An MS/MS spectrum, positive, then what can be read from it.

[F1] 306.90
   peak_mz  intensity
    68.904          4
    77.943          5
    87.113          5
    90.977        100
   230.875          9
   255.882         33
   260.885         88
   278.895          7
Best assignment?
Likely inorganic or metal-containing ion. Estimated probability 0.80. Retention 88.3 min.

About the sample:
Organism or sample type: Streptomyces coelicolor
MS platform: Diones UltiMate 3000
Preparation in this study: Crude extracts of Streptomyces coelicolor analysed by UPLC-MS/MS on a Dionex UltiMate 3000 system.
Project: Streptomyces data August 2019
Accession: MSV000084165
